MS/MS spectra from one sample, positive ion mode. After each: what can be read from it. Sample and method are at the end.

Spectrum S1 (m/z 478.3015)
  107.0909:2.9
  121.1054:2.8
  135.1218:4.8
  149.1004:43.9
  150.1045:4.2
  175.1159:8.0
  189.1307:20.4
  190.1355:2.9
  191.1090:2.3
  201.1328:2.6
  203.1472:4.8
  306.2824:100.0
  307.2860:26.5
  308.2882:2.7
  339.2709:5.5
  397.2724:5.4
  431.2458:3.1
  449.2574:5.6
Tentative formulas, best first: C27H44NO4S+, score 0.48. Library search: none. It comes off at 378 s.

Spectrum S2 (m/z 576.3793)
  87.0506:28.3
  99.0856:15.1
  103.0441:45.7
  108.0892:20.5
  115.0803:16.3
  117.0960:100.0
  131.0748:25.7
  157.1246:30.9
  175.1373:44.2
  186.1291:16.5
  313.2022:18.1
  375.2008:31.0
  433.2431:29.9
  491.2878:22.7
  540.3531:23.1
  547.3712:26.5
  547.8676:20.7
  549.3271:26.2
Small ions: 157.1246 C9H17O2+. No formula scored well. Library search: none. It comes off at 456 s.

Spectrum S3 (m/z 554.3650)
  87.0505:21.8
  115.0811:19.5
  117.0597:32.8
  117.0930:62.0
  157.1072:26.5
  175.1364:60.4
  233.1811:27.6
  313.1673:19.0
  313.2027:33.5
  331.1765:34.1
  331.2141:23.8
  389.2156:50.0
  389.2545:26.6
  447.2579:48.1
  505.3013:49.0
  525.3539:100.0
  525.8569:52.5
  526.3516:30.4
Small ions: 117.0930 C6H13O2+. No formula scored well. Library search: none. It comes off at 462 s.

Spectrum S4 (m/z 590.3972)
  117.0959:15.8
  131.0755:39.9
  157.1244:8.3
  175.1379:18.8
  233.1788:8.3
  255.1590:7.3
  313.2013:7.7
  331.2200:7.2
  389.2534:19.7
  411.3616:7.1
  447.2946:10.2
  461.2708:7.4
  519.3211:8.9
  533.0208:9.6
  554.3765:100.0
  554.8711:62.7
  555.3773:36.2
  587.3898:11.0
Neutral losses: 2 H2O to 554.3765. Small ions: 157.1244 C9H17O2+. No formula scored well. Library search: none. It comes off at 484 s.

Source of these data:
Sample origin: Mus musculus
Mass spectrometer: impact
Treatment: uninfected control
Material: feces
Health: healthy
Latitude and longitude as deposited: 32.84 N, 117.26 W
Infection phase: post
Time: day 21 post-infection
Method: LC-MS C18 positive ESI, maXis Impact
Extract: 50% methanol
